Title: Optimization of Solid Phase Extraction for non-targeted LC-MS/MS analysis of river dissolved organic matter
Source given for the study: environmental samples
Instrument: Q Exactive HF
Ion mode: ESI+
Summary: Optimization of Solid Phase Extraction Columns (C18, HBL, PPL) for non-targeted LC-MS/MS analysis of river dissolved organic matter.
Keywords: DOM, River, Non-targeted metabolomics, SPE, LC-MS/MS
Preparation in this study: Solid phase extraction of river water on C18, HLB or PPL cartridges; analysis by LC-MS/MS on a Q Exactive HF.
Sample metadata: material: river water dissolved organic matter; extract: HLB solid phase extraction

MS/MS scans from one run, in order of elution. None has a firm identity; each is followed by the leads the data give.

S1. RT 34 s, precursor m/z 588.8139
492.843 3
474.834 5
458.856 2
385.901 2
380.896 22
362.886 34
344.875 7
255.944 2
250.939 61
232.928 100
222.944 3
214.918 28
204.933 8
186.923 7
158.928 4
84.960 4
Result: Likely inorganic or metal-containing ion.

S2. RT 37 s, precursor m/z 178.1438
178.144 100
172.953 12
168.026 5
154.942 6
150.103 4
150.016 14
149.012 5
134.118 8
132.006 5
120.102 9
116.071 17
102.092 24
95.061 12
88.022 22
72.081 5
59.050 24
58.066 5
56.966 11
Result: Likely formula C8H19NO3 ([M+H]+, ion C8H20NO3+).

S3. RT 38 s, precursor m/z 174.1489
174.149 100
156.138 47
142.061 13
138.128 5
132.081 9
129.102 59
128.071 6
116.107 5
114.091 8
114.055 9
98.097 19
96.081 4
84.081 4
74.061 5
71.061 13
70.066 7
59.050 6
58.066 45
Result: Composition C9H20NO2+; not identified further.
Candidates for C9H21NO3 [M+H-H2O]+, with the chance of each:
Triisopropanolamine, CC(O)CN(CC(C)O)CC(C)O, p=0.20
not listed, p=0.80
Peak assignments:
174.149 precursor
156.138 C9H18NO+ (H2O lost)
138.128 C9H16N+ (2 H2O lost)
116.107 C6H14NO+ (C3H6O lost)
114.091 C6H12NO+ (C3H8O lost)
98.097 C6H12N+ (C3H8O2 lost)
96.081 C6H10N+ (C3H10O2 lost)
84.081 C5H10N+ (C4H10O2 lost)
74.061 C3H8NO+ (C6H12O lost)
70.066 C4H8N+ (C5H12O2 lost)
59.050 C3H7O+ (C6H13NO lost)
58.066 C3H8N+ (C6H12O2 lost)

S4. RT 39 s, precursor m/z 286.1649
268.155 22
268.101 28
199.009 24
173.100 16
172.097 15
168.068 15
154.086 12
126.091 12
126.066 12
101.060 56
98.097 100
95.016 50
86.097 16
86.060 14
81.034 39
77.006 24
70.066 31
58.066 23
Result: Tentative composition C14H24NO5+.
Peak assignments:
268.155 C14H22NO4+ (H2O lost)
172.097 C8H14NO3+ (C6H10O2 lost)
154.086 C8H12NO2+ (C6H12O3 lost)
126.091 C7H12NO+ (C7H12O4 lost)
101.060 C5H9O2+ (C9H15NO3 lost)
98.097 C6H12N+ (C8H12O5 lost)
86.097 C5H12N+
86.060 C4H8NO+
81.034 C5H5O+
70.066 C4H8N+
58.066 C3H8N+

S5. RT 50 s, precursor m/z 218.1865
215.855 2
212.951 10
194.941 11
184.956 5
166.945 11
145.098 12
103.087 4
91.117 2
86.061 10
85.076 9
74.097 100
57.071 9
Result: Fragments with one fitting formula: 145.098 C6H13N2O2+, 86.061 C4H8NO+, 85.076 C4H9N2+, 74.097 C4H12N+. Candidate ion formulas, none certain: C10H24N3O2+ (score 0.33, explains 55%).

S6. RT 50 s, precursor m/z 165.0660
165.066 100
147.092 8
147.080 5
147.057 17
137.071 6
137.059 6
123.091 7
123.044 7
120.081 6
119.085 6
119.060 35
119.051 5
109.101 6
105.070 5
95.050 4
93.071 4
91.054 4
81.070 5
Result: Likely formula C8H8N2O2 ([M+H]+, ion C8H9N2O2+).

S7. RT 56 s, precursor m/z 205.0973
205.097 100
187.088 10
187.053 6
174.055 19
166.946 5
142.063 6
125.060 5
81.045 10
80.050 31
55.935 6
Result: Likely formula C11H12N2O2 ([M+H]+, ion C11H13N2O2+).
Candidates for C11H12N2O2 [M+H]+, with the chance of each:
Ledazerol, OCc1cccc(Cc2cnc[nH]2)c1O, p=0.12
not listed, p=0.88
Peak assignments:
205.097 precursor
174.055 C10H8NO2+ (CH5N lost)
125.060 C7H9O2+ (C4H4N2 lost)
81.045 C4H5N2+ (C7H8O2 lost)
80.050 C5H6N+ (C6H7NO2 lost)

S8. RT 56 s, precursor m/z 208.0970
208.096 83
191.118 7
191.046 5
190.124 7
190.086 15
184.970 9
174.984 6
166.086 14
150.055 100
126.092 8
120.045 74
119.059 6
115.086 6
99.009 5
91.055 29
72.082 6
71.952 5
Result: Likely formula C11H13NO3 ([M+H]+, ion C11H14NO3+).
Peak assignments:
208.096 precursor
190.086 C11H12NO2+ (H2O lost)
166.086 C9H12NO2+ (C2H2O lost)
150.055 C8H8NO2+ (C3H6O lost)
126.092 C7H12NO+ (C4H2O2 lost)
120.045 C7H6NO+ (C4H8O2 lost)
99.009 C4H3O3+ (C7H11N lost)
91.055 C7H7+ (C4H7NO3 lost)
72.082 C4H10N+ (C7H4O3 lost)
